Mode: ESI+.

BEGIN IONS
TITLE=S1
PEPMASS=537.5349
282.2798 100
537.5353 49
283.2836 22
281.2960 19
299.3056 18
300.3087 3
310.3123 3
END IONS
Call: Tentatively N-[2-(hexadecanoylamino)ethyl]hexadecanamide, CCCCCCCCCCCCCCCC(=O)NCCNC(=O)CCCCCCCCCCCCCCC or a related isomer (C34H68N2O2, [M+H]+). Likely class: Fatty Acyls. tR 628 s.
Chance of each structure for C34H68N2O2 [M+H]+: 0.68 N-[2-(hexadecanoylamino)ethyl]hexadecanamide, CCCCCCCCCCCCCCCC(=O)NCCNC(=O)CCCCCCCCCCCCCCC; 0.32 none of these
Annotated peaks: m/z 537.5353 C34H69N2O2+ (precursor); m/z 299.3056 C18H39N2O+; m/z 282.2798 C18H36NO+; m/z 281.2960 C18H37N2+

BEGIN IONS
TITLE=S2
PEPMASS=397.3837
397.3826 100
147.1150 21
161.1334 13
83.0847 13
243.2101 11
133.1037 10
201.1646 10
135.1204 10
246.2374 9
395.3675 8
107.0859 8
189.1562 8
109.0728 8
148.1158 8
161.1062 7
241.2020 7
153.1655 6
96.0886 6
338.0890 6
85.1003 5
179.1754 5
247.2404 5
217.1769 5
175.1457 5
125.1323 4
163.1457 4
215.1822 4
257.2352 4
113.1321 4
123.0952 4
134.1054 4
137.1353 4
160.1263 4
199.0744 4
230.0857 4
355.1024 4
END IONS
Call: The ion is C29H49+. This scan alone may not settle the call. tR 610 s.

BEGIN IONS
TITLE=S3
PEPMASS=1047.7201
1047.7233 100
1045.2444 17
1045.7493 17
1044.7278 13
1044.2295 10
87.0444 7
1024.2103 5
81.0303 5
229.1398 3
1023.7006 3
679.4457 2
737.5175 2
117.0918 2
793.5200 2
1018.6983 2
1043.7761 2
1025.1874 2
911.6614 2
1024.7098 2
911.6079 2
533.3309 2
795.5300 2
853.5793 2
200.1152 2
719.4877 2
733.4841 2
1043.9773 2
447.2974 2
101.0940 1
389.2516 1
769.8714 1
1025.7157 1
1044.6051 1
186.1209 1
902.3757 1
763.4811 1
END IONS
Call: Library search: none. Formula: undetermined. Low-mass fragments fit 117.0918 C6H13O2+, 87.0444 C4H7O2+. tR 627 s.

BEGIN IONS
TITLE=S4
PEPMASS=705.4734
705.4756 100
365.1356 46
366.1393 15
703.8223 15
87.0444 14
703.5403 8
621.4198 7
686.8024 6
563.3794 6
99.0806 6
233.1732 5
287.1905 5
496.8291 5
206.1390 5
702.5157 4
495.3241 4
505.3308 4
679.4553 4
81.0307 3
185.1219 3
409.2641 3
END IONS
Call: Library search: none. Formula: undetermined. Low-mass fragments fit 99.0806 C6H11O+, 87.0444 C4H7O2+. tR 625 s.

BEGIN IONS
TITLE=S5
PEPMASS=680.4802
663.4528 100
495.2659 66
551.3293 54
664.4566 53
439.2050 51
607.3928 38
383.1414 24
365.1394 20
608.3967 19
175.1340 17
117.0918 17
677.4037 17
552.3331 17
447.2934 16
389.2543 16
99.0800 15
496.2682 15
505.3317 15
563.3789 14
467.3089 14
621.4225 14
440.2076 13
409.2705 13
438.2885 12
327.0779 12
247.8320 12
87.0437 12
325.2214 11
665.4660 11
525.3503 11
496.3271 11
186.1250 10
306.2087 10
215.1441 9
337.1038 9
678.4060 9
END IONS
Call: [M+NH4]+ of C42H63O4P, probably Tris(2,4-di-tert-butylphenyl)phosphate, CC(C)(C)c1ccc(OP(=O)(Oc2ccc(C(C)(C)C)cc2C(C)(C)C)Oc2ccc(C(C)(C)C)cc2C(C)(C)C)c(C(C)(C)C)c1. Likely class: Organic phosphoric acids and derivatives. tR 616 s.
Chance of each structure for C42H63O4P [M+NH4]+: 0.79 Tris(2,4-di-tert-butylphenyl)phosphate, CC(C)(C)c1ccc(OP(=O)(Oc2ccc(C(C)(C)C)cc2C(C)(C)C)Oc2ccc(C(C)(C)C)cc2C(C)(C)C)c(C(C)(C)C)c1; 0.21 none of these
Annotated peaks: m/z 663.4528 C42H64O4P+ loss of NH3; m/z 607.3928 C38H56O4P+ loss of C4H11N; m/z 551.3293 C34H48O4P+ loss of C8H19N; m/z 525.3503 C33H50O3P+ loss of C9H17NO; m/z 495.2659 C30H40O4P+ loss of C12H27N; m/z 439.2050 C26H32O4P+; m/z 438.2885 C25H43O4P+•; m/z 383.1414 C22H24O4P+; m/z 327.0779 C18H16O4P+; m/z 215.1441 C15H19O+; m/z 99.0800 C6H11O+

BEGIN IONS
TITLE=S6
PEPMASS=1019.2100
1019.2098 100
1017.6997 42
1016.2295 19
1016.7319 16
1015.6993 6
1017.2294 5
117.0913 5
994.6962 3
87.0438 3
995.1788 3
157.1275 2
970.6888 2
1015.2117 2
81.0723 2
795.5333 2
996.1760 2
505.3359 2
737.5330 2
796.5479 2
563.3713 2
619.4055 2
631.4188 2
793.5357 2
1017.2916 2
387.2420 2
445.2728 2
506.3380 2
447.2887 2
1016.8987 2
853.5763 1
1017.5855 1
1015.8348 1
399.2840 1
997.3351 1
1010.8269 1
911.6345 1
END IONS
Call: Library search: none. Formula: undetermined. Low-mass fragments fit 117.0913 C6H13O2+, 87.0438 C4H7O2+. tR 609 s.

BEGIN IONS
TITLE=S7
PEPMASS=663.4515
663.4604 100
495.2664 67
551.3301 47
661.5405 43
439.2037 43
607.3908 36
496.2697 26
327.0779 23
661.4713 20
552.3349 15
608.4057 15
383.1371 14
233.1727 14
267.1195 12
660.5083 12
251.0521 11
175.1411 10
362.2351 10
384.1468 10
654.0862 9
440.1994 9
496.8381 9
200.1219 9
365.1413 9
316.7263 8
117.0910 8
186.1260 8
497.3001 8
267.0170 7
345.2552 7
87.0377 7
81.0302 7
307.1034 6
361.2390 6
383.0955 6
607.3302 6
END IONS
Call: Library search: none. Formula: undetermined. Precursor loses C4H8 to 607.3908. Low-mass fragments fit 117.0910 C6H13O2+. tR 618 s.

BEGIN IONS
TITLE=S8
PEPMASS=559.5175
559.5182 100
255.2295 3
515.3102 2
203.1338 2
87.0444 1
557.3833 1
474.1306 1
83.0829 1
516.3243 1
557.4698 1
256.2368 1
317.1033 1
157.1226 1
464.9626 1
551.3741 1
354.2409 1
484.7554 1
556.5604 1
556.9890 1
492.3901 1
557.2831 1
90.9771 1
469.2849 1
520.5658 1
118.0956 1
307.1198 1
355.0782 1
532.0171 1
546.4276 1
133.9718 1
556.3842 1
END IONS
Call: The ion is C34H68N2NaO2+. This ion alone may not settle the call. tR 625 s.

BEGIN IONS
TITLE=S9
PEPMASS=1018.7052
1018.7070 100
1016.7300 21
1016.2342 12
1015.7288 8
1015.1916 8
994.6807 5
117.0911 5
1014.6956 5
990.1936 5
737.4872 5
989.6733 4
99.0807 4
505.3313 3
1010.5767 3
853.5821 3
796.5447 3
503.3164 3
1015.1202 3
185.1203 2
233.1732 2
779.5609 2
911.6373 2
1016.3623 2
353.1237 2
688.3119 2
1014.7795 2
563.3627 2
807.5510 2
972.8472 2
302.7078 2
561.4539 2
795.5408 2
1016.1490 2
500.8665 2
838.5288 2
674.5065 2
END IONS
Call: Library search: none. Formula: undetermined. Low-mass fragments fit 117.0911 C6H13O2+, 99.0807 C6H11O+. tR 608 s.

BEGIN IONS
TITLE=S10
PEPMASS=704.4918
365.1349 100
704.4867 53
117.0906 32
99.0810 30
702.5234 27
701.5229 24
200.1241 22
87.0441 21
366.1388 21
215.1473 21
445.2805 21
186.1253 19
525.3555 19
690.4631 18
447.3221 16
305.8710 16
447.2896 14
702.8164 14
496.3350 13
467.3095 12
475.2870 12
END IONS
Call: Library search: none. Formula: undetermined. Low-mass fragments fit 99.0810 C6H11O+, 87.0441 C4H7O2+. tR 625 s.

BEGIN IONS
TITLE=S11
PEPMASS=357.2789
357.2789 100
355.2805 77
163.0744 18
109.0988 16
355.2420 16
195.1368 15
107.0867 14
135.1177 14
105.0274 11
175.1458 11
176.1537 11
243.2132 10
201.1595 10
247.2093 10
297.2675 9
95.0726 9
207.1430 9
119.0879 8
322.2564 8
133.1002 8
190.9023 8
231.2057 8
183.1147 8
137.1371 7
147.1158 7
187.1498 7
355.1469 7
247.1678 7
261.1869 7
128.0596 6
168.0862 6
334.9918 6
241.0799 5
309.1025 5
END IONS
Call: The ion is C24H37O2+. This scan alone may not settle the call. tR 615 s.

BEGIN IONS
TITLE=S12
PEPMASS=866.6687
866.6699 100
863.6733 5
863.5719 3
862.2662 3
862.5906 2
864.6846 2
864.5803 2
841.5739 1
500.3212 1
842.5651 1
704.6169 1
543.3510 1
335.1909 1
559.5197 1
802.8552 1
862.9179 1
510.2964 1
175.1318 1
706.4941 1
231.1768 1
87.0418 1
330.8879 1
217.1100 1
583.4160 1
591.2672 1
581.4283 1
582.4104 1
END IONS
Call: Tentative composition C48H93NNaO10+. This ion alone may not settle the call. tR 635 s.

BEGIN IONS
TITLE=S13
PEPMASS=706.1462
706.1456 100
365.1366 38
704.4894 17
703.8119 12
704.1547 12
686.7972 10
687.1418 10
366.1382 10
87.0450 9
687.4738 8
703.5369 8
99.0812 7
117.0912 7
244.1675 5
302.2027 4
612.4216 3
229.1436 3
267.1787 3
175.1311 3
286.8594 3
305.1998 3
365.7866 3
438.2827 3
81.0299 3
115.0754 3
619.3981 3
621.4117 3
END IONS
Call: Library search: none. Formula: undetermined. Low-mass fragments fit 117.0912 C6H13O2+, 115.0754 C6H11O2+, 99.0812 C6H11O+. tR 624 s.

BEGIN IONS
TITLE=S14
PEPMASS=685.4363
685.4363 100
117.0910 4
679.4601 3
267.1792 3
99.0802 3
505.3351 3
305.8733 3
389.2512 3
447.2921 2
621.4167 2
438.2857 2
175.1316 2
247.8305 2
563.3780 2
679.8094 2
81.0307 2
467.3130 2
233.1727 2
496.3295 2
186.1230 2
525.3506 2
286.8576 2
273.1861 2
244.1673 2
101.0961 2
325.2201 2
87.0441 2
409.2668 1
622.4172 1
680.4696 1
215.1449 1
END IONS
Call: Tentative composition C42H63NaO4P+. This ion alone may not settle the call. tR 618 s.

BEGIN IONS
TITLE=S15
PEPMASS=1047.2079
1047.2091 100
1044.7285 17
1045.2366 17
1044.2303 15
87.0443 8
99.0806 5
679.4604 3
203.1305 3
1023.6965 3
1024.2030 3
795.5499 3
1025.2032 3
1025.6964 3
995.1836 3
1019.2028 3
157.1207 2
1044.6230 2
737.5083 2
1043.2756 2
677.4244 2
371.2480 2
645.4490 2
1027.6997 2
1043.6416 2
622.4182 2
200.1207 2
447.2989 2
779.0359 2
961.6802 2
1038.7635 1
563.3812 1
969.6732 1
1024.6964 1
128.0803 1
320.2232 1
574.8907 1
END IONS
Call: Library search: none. Formula: undetermined. Low-mass fragments fit 99.0806 C6H11O+, 87.0443 C4H7O2+. tR 626 s.

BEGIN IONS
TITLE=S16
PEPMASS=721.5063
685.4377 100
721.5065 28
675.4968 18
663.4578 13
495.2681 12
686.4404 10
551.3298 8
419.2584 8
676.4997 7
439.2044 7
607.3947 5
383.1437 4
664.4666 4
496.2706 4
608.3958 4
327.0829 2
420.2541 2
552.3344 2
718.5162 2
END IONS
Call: Tentative composition C44H70N2O4P+. This ion alone may not settle the call. Much of the strong signal is not assigned to this ion. tR 615 s.

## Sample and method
Sample origin: Homo sapiens
Instrument: maXis
Material: feces
Title: Danone fermentation study
